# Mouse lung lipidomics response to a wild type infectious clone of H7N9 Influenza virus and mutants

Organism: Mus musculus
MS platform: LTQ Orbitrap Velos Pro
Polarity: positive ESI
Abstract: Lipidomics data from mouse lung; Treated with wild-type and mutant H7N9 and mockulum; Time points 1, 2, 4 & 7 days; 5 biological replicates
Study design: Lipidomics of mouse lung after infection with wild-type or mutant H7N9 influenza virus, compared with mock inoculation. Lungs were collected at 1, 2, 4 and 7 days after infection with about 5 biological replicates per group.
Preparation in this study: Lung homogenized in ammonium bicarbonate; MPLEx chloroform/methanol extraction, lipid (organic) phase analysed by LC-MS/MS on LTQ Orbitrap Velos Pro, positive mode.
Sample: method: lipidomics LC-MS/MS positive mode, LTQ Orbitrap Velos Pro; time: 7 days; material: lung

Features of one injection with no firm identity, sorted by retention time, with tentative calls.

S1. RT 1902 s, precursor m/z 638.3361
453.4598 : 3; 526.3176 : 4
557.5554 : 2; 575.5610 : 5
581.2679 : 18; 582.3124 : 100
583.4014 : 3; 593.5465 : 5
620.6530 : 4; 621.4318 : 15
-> Ranked ion formulas (unconfirmed): C29H52NO14+ (47% of fragment height).

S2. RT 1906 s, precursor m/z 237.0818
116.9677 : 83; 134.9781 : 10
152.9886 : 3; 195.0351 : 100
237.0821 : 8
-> Reads as calcium adduct ion (CaC8H21O3S+). (p = 0.93)

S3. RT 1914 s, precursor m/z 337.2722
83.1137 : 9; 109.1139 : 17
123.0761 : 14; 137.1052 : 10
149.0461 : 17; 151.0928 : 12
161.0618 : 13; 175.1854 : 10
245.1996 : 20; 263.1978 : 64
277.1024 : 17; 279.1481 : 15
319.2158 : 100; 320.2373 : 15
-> Tentative composition C21H37O3+. Much of the strong signal is not assigned to this ion.

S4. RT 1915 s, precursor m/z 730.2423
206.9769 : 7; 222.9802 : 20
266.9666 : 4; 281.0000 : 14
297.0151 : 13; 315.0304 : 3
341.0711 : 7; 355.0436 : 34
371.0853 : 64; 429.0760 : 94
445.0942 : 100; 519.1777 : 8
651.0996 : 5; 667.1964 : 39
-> Ranked ion formulas (unconfirmed): C34H40N3O15+ (89% of fragment height).

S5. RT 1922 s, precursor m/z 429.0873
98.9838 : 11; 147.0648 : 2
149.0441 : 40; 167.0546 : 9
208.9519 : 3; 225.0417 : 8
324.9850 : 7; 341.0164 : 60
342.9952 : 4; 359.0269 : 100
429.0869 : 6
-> Reads as siloxane background ion. (p = 0.95)

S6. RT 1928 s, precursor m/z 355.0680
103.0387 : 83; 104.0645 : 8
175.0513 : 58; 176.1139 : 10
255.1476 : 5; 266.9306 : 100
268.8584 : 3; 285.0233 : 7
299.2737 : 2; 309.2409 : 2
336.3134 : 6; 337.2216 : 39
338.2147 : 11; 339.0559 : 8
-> Reads as siloxane background ion. This scan alone may not settle the call. (p = 0.93)

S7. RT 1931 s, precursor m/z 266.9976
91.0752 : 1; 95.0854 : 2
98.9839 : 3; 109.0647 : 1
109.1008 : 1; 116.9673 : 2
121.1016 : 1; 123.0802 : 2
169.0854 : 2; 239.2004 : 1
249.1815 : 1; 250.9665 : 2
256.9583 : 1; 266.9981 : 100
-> Reads as inorganic or metal-containing ion. This scan alone may not settle the call. (p = 0.77)

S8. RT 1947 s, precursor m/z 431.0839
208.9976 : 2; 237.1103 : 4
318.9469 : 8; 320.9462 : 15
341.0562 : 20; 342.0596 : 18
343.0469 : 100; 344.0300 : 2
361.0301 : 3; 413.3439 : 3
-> Ranked ion formulas (unconfirmed): C15H19N4O9S+ (62% of fragment height).

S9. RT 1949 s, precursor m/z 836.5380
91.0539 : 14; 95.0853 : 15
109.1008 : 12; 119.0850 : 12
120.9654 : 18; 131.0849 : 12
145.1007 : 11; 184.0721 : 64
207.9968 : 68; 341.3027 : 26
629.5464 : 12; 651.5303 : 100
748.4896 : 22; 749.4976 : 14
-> Composition C46H79NO10P+; not identified further. (p = 1.00).
Assigned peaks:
  91.0539: C7H7+
  95.0853: C7H11+
  109.1008: C8H13+
  119.0850: C9H11+
  131.0849: C10H11+
  145.1007: C11H13+
  184.0721: C5H15NO4P+
  341.3027: C21H41O3+
  629.5464: C41H73O4+
  748.4896: C42H71NO8P+ loss of C4H8O2

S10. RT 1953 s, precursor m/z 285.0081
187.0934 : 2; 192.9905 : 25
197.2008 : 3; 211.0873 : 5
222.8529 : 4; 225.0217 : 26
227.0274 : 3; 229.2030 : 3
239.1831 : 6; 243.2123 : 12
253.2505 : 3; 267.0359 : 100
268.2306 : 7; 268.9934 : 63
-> Reads as inorganic or metal-containing ion. This scan alone may not settle the call. (p = 0.78)

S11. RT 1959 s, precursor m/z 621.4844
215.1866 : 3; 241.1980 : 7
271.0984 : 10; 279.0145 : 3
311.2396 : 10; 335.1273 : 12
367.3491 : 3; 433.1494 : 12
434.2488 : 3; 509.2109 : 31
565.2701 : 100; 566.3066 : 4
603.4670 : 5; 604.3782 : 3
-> Tentative composition C41H65O4+. Much of the strong signal is not assigned to this ion.

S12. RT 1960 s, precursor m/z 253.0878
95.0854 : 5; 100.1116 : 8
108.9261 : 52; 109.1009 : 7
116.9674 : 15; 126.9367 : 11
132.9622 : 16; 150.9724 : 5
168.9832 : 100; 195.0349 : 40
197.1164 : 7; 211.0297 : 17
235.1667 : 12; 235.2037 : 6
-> Small ions: 109.1009 C8H13+, 95.0854 C7H11+.

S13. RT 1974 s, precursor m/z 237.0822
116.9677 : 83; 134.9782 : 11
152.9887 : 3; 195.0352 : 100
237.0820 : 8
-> Reads as calcium adduct ion (CaC8H21O3S+). (p = 0.93)

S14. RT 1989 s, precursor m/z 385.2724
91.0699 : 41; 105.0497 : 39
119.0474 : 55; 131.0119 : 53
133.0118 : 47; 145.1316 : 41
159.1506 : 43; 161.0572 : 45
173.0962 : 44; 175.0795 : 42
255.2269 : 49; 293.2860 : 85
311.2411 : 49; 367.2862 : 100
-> Composition C25H37O3+; not identified further. This scan alone may not settle the call. Much of the strong signal is not assigned to this ion.

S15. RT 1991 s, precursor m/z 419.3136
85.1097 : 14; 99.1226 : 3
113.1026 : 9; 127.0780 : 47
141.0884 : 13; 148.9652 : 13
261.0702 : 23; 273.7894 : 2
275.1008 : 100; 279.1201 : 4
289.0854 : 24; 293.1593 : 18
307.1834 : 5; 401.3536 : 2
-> Tentative composition C26H43O4+. This scan alone may not settle the call. Much of the strong signal is not assigned to this ion.

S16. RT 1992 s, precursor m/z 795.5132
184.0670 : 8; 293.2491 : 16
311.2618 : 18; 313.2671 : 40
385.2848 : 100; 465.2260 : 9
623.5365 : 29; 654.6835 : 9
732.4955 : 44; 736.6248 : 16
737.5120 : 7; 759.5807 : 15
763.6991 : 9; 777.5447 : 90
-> Tentative composition C44H76O10P+.

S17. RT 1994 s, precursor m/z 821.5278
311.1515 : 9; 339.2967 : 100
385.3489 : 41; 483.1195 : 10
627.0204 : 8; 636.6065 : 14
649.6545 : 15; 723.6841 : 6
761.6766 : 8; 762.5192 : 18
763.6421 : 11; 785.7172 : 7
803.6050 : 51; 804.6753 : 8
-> Tentative composition C46H78O10P+. This scan alone may not settle the call. Much of the strong signal is not assigned to this ion.

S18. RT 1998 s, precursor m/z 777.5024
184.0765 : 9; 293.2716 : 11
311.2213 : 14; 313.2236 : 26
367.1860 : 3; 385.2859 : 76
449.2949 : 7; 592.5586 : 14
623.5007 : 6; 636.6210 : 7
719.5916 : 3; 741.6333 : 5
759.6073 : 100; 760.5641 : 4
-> Tentative composition C44H74O9P+. Much of the strong signal is not assigned to this ion.

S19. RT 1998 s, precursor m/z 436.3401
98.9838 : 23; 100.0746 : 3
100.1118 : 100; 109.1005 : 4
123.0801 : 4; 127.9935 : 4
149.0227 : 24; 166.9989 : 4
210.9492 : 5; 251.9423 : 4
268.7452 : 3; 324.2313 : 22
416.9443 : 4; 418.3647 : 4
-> Ranked ion formulas (unconfirmed): C26H46NO4+ (41% of fragment height). Top candidate: [M+H]+ of C26H45NO4. Assuming C26H46NO4+: assigned ions: 149.0227 C8H5O3+, 123.0801 C8H11O+, 109.1005 C8H13+, 100.1118 C6H14N+.

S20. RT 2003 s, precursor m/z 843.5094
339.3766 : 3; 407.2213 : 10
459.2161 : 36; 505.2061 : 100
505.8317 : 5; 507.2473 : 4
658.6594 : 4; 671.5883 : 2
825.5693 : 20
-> Tentative composition C46H77NaO10P+. This scan alone may not settle the call.

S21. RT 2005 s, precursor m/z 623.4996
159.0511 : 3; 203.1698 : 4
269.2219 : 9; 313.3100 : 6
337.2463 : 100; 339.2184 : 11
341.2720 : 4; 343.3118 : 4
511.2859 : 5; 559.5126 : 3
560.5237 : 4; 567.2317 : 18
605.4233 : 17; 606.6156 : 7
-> Composition C41H67O4+; not identified further. This scan alone may not settle the call. Much of the strong signal is not assigned to this ion.

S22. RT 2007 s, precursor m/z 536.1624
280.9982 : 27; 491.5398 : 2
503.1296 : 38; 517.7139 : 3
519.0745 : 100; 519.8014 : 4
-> Reads as siloxane background ion. This scan alone may not settle the call. (p = 0.93)

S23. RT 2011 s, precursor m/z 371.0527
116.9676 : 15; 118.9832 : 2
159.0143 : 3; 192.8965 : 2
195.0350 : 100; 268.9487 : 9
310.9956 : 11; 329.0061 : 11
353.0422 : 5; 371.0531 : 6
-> Reads as metal adduct ion. (p = 0.78)

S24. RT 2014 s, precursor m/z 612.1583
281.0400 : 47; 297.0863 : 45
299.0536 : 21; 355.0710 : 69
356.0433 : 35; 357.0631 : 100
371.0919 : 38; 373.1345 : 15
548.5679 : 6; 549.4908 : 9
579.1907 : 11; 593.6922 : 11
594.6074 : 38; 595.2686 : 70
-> Reads as siloxane background ion. This scan alone may not settle the call. (p = 0.93)

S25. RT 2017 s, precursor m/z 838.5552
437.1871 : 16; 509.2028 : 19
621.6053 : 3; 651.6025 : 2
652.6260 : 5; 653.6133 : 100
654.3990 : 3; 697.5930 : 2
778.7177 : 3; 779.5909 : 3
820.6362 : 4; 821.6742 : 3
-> Tentative composition C46H81NO10P+.

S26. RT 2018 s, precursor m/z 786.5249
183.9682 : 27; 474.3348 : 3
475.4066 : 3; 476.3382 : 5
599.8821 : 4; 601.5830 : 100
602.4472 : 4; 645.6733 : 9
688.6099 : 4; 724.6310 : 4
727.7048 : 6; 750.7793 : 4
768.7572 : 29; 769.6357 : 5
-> Tentative composition C42H77NO10P+.

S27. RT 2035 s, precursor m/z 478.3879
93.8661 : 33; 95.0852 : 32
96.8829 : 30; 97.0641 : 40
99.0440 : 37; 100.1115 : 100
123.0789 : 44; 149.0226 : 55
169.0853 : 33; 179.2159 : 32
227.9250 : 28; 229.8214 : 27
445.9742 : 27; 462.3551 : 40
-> Small ions: 100.1115 C6H14N+, 99.0440 C5H7O2+, 95.0852 C7H11+.

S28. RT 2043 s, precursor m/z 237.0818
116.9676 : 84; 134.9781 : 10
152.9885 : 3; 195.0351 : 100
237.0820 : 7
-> Reads as calcium adduct ion (CaC8H21O3S+). (p = 0.93)

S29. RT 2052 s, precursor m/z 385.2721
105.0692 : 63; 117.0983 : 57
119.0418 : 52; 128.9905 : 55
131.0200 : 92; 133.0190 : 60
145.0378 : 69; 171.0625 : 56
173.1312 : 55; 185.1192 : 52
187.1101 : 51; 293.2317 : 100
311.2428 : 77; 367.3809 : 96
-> Tentative composition C25H37O3+. Much of the strong signal is not assigned to this ion.
